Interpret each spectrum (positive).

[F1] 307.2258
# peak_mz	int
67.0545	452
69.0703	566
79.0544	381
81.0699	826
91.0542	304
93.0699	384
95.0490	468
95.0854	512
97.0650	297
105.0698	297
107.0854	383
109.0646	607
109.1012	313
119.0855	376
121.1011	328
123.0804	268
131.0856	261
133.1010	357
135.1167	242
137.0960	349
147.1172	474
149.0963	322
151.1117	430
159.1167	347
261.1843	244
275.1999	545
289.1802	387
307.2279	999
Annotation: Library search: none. No formula scored well. Neutral losses: CH4O to 275.1999, C2H6O to 261.1843. Small ions: 159.1167 C12H15+, 151.1117 C10H15O+, 149.0963 C10H13O+, 147.1172 C11H15+, 137.0960 C9H13O+, 135.1167 C10H15+, 133.1010 C10H13+, 131.0856 C10H11+, 123.0804 C8H11O+, 121.1011 C9H13+, 119.0855 C9H11+, 109.1012 C8H13+, 109.0646 C7H9O+, 107.0854 C8H11+, 105.0698 C8H9+, 97.0650 C6H9O+, 95.0854 C7H11+, 95.0490 C6H7O+, 93.0699 C7H9+, 91.0542 C7H7+, 81.0699 C6H9+, 79.0544 C6H7+, 69.0703 C5H9+, 67.0545 C5H7+. Retention 4.0 min.

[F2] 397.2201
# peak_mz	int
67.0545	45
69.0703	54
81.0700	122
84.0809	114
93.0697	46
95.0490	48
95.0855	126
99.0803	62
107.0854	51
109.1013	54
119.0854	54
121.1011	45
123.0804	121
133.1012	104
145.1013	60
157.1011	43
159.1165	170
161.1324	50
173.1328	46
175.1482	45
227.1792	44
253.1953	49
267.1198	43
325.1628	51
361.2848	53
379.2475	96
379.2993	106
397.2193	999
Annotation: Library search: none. No formula scored well. Small ions: 173.1328 C13H17+, 161.1324 C12H17+, 159.1165 C12H15+, 157.1011 C12H13+, 145.1013 C11H13+, 133.1012 C10H13+, 123.0804 C8H11O+, 121.1011 C9H13+, 119.0854 C9H11+, 109.1013 C8H13+, 107.0854 C8H11+, 99.0803 C6H11O+, 95.0855 C7H11+, 95.0490 C6H7O+, 93.0697 C7H9+, 84.0809 C5H10N+, 81.0700 C6H9+, 69.0703 C5H9+, 67.0545 C5H7+. Retention 4.1 min.

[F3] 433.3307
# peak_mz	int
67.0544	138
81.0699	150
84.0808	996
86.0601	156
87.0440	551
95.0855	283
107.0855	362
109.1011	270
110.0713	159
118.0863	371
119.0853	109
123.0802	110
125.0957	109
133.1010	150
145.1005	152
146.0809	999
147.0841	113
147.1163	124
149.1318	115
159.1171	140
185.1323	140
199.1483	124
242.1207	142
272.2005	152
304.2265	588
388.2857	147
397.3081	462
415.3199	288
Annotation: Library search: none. No formula scored well. Neutral losses: H2O to 415.3199. Small ions: 159.1171 C12H15+, 149.1318 C11H17+, 147.1163 C11H15+, 146.0809 C6H12NO3+, 145.1005 C11H13+, 133.1010 C10H13+, 125.0957 C8H13O+, 123.0802 C8H11O+, 119.0853 C9H11+, 118.0863 C5H12NO2+, 110.0713 C5H8N3+, 109.1011 C8H13+, 107.0855 C8H11+, 95.0855 C7H11+, 87.0440 C4H7O2+, 86.0601 C4H8NO+, 84.0808 C5H10N+, 81.0699 C6H9+, 67.0544 C5H7+. Retention 4.1 min.

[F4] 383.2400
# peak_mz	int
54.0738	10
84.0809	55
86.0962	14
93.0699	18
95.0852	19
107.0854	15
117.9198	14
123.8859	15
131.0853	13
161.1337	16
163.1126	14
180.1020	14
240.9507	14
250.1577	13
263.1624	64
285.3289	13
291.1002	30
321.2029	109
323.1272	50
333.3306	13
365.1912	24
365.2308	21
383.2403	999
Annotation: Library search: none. No formula scored well. Neutral losses: H2O to 365.2308. Small ions: 131.0853 C10H11+, 107.0854 C8H11+, 95.0852 C7H11+, 93.0699 C7H9+, 86.0962 C5H12N+, 84.0809 C5H10N+. Retention 4.0 min.

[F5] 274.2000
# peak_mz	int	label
55.0547	207	C4H7+
67.0546	205	C5H7+
69.0701	246	C5H9+
79.0544	200	C6H7+
81.0699	715	C6H9+
91.0541	627	C7H7+
93.0698	529	C7H9+
95.0854	641	C7H11+
105.0699	999	C8H9+
107.0855	532	C8H11+
109.1013	213	C8H13+
117.0698	463	C9H9+
119.0857	935	C9H11+
121.1012	490	C9H13+
131.0851	860	C10H11+
133.0644	191	C9H9O+
133.1010	895	C10H13+
143.0857	255	C11H11+
145.1010	783	C11H13+
147.1166	867	C11H15+
149.0959	212	C10H13O+
159.1169	611	C12H15+
161.0957	226	C11H13O+
161.1320	233	C12H17+
173.1324	229	C13H17+
175.1116	218	C12H15O+ (loss of C2H13NO3)
197.1320	197
257.1899	265
Annotation: Ion formula probably C14H28NO4+. (p = 0.78). Retention 4.1 min.

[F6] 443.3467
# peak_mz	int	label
70.0654	81	C4H8N+
81.0698	34
84.0808	436	C5H10N+
93.0698	32
95.0856	41	C7H11+
119.0855	33
121.1013	39
128.1431	96	C8H18N+
130.0860	382	C6H12NO2+
145.1013	33
177.0547	69	C10H9O3+
212.2007	71	C13H26NO+
240.1963	35
251.1780	35
257.2220	999	C14H29N2O2+
258.2255	91
259.0845	250
277.0962	34
315.2274	292	C16H31N2O4+
326.1039	42
443.3505	133	C24H47N2O5+ (precursor)
Annotation: Ion C24H47N2O5+, likely [M+H]+ of C24H46N2O5; structure open. This scan alone may not settle the call. (p = 0.71). Retention 4.1 min.

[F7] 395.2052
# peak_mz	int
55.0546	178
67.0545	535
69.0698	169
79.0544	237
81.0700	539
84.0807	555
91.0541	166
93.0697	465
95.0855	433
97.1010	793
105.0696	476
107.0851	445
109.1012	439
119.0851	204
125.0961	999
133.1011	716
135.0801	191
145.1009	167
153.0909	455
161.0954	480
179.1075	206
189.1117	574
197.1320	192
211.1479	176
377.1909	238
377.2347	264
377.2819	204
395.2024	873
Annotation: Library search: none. No formula scored well. Small ions: 145.1009 C11H13+, 135.0801 C9H11O+, 133.1011 C10H13+, 125.0961 C8H13O+, 119.0851 C9H11+, 109.1012 C8H13+, 107.0851 C8H11+, 105.0696 C8H9+, 97.1010 C7H13+, 95.0855 C7H11+, 93.0697 C7H9+, 91.0541 C7H7+, 84.0807 C5H10N+, 81.0700 C6H9+, 79.0544 C6H7+, 69.0698 C5H9+, 67.0545 C5H7+, 55.0546 C4H7+. Retention 4.1 min.

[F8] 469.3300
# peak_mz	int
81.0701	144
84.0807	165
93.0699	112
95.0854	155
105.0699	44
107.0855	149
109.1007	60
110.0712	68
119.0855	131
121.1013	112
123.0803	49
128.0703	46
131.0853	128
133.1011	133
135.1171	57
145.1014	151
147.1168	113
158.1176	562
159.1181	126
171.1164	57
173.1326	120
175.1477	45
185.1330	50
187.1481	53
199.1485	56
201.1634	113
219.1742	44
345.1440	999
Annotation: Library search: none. No formula scored well. Small ions: 173.1326 C13H17+, 171.1164 C13H15+, 158.1176 C8H16NO2+, 147.1168 C11H15+, 145.1014 C11H13+, 135.1171 C10H15+, 133.1011 C10H13+, 131.0853 C10H11+, 121.1013 C9H13+, 119.0855 C9H11+, 110.0712 C5H8N3+, 109.1007 C8H13+, 107.0855 C8H11+, 95.0854 C7H11+, 93.0699 C7H9+, 84.0807 C5H10N+, 81.0701 C6H9+. Retention 4.0 min.

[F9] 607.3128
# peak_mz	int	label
124.0755	111	C7H10NO+
180.1017	999	C10H14NO2+
181.1052	54
303.1695	383	C17H23N2O3+
304.1728	36
315.1330	36
Annotation: Ion formula probably C33H43N4O7+. Likely class: Tetrapyrroles and derivatives. (p = 0.89). Retention 4.1 min.

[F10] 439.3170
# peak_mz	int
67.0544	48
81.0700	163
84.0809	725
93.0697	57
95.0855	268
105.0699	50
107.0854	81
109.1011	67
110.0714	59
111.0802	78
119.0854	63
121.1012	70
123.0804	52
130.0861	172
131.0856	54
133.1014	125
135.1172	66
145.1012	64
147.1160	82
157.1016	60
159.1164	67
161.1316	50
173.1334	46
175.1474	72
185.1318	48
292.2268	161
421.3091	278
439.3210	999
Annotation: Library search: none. No formula scored well. Small ions: 159.1164 C12H15+, 157.1016 C12H13+, 145.1012 C11H13+, 135.1172 C10H15+, 133.1014 C10H13+, 131.0856 C10H11+, 130.0861 C6H12NO2+, 123.0804 C8H11O+, 121.1012 C9H13+, 119.0854 C9H11+, 111.0802 C7H11O+, 110.0714 C5H8N3+, 109.1011 C8H13+, 107.0854 C8H11+, 105.0699 C8H9+, 95.0855 C7H11+, 93.0697 C7H9+, 84.0809 C5H10N+, 81.0700 C6H9+, 67.0544 C5H7+. Retention 3.9 min.

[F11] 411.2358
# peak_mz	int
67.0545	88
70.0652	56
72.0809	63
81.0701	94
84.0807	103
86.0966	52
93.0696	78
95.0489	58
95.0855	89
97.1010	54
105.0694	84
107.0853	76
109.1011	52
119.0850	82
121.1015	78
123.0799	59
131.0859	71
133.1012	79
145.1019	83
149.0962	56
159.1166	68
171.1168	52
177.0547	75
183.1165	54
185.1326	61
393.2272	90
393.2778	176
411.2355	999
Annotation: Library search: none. No formula scored well. Small ions: 171.1168 C13H15+, 159.1166 C12H15+, 149.0962 C10H13O+, 133.1012 C10H13+, 131.0859 C10H11+, 121.1015 C9H13+, 119.0850 C9H11+, 109.1011 C8H13+, 107.0853 C8H11+, 105.0694 C8H9+, 97.1010 C7H13+, 95.0855 C7H11+, 95.0489 C6H7O+, 93.0696 C7H9+, 86.0966 C5H12N+, 84.0807 C5H10N+, 81.0701 C6H9+, 72.0809 C4H10N+, 70.0652 C4H8N+, 67.0545 C5H7+. Retention 4.0 min.

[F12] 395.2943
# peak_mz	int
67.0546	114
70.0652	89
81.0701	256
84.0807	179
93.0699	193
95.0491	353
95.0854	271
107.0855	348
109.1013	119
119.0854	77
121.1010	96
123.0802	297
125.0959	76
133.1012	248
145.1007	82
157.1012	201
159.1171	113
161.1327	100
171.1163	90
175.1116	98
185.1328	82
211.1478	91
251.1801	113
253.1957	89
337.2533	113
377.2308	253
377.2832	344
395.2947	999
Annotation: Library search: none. No formula scored well. Neutral losses: H2O to 377.2832. Small ions: 171.1163 C13H15+, 161.1327 C12H17+, 159.1171 C12H15+, 157.1012 C12H13+, 145.1007 C11H13+, 133.1012 C10H13+, 125.0959 C8H13O+, 123.0802 C8H11O+, 121.1010 C9H13+, 119.0854 C9H11+, 109.1013 C8H13+, 107.0855 C8H11+, 95.0854 C7H11+, 95.0491 C6H7O+, 93.0699 C7H9+, 84.0807 C5H10N+, 81.0701 C6H9+, 70.0652 C4H8N+, 67.0546 C5H7+. Retention 4.0 min.

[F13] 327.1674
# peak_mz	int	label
67.0546	23
81.0701	68	C6H9+
84.0808	22
93.0700	18
95.0492	23
95.0857	72	C7H11+
97.0647	20
97.1013	24	C7H13+
107.0858	44	C8H11+
109.0651	22
109.1013	28	C8H13+
119.0853	24
121.1011	45	C9H13+
123.0806	24	C8H11O+
135.1168	28	C10H15+
145.1016	18
147.0656	55
147.1168	19
149.0962	24	C10H13O+
159.1171	20
178.0863	49	C10H12NO2+
202.0836	593	C10H13NNaO2+
273.1852	50
276.1583	18
291.1932	91
327.1682	999	C17H24N2NaO3+ (precursor)
Annotation: Ion formula probably C17H24N2NaO3+. This scan alone may not settle the call. (p = 0.83). Retention 3.9 min.

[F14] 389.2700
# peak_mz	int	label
81.0701	160	C6H9+
93.0698	156	C7H9+
95.0854	324	C7H11+
104.0704	557
105.0698	141	C8H9+
107.0856	120	C8H11+
119.0853	135	C9H11+
121.1013	117	C9H13+
123.0805	130	C8H11O+
131.0852	122	C10H11+
133.1014	114	C10H13+
145.1011	149	C11H13+
147.1165	171	C11H15+
157.1012	195	C12H13+
159.1172	135	C12H15+
173.1332	117	C13H17+
175.1112	113	C12H15O+
183.1171	132	C14H15+
185.1319	111	C14H17+
197.1319	155	C15H17+
211.1479	137	C16H19+
225.1635	129	C17H21+
317.2251	138	C24H29+ (loss of H8O4)
335.2367	325	C24H31O+ (loss of 3 H2O)
353.2471	999	C24H33O2+ (loss of 2 H2O)
354.2511	118
371.2578	724	C24H35O3+ (loss of H2O)
389.2737	252
Annotation: Likely CC(CCC(=O)O)C1CCC2C3C(O)C(O)C4CC(O)CCC4(C)C3CC(O)C12C or a close isomer (C24H40O6, [M+H-2H2O]+). (p = 0.82). Retention 4.0 min.
Structure candidates, most likely first: 0.11 3beta,7alpha,12alpha-Trihydroxychol-5-en-24-oic Acid, CC(CCC(=O)O)C1CCC2C3C(O)C=C4CC(O)CCC4(C)C3CC(O)C12C as [M+H-H2O]+ | 0.05 CC(CCC(=O)O)C1CCC2C3C(O)C(O)C4CC(O)CCC4(C)C3CC(O)C12C as [M+H-2H2O]+ | 0.04 CC(CCC(=O)O)C1CCC2C3C(=O)C(O)C4CC(O)CCC4(C)C3CCC12C as [M+H-H2O]+ | 0.80 other

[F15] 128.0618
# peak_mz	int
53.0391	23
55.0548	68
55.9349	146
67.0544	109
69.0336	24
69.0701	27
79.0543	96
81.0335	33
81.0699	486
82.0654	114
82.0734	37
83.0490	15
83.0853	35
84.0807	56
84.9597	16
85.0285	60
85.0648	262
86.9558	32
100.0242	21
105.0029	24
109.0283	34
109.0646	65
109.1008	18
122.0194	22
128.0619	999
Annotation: Likely inorganic or metal-containing ion. This scan alone may not settle the call. (p = 0.78). Retention 4.0 min.

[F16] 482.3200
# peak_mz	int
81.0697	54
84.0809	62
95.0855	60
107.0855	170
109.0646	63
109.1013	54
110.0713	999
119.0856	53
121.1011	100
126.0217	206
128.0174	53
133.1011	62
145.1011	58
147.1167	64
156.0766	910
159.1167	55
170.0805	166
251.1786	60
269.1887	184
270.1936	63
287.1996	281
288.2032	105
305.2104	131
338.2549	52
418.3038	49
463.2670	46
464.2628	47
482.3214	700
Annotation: Ion formula probably C27H45O7+. The selected precursor is its M+1 isotope peak. Retention 4.0 min.

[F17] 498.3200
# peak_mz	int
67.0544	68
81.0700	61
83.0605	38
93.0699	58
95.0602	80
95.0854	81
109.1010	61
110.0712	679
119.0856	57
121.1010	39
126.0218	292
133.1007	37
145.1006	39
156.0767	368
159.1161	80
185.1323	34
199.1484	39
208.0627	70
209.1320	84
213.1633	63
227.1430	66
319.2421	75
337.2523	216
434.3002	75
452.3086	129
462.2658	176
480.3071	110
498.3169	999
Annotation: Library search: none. No formula scored well. Small ions: 159.1161 C12H15+, 156.0767 C6H10N3O2+, 145.1006 C11H13+, 133.1007 C10H13+, 121.1010 C9H13+, 119.0856 C9H11+, 110.0712 C5H8N3+, 109.1010 C8H13+, 95.0854 C7H11+, 95.0602 C5H7N2+, 93.0699 C7H9+, 83.0605 C4H7N2+, 81.0700 C6H9+, 67.0544 C5H7+. Retention 4.0 min.

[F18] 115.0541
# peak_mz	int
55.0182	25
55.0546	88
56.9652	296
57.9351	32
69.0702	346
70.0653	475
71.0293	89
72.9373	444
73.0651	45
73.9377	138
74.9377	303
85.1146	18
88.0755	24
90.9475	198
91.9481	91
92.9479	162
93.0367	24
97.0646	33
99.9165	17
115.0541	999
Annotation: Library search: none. No formula scored well. Retention 4.1 min.

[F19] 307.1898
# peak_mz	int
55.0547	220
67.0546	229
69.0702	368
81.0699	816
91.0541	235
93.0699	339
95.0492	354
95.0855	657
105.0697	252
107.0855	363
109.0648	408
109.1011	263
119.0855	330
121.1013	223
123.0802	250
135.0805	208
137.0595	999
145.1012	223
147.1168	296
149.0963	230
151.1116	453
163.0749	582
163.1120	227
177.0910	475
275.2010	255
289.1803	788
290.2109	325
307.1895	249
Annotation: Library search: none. No formula scored well. Neutral losses: H2O to 289.1803. Small ions: 163.1120 C11H15O+, 151.1116 C10H15O+, 149.0963 C10H13O+, 147.1168 C11H15+, 145.1012 C11H13+, 135.0805 C9H11O+, 123.0802 C8H11O+, 121.1013 C9H13+, 119.0855 C9H11+, 109.1011 C8H13+, 109.0648 C7H9O+, 107.0855 C8H11+, 105.0697 C8H9+, 95.0855 C7H11+, 95.0492 C6H7O+, 93.0699 C7H9+, 91.0541 C7H7+, 81.0699 C6H9+, 69.0702 C5H9+, 67.0546 C5H7+, 55.0547 C4H7+. Retention 3.9 min.

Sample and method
Species: Mus musculus
MS platform: Q Exactive
Latitude and longitude as deposited: 42.06 N, 87.67 W
Extract: methanol-water (1:1)
Material: stool
Treatment: BBS (control)
Sleep: ad libitum
Method: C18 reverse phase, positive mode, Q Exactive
Time: post stress
Strain: C57BL/6N
Dataset: ONR Primary - Stool
MassIVE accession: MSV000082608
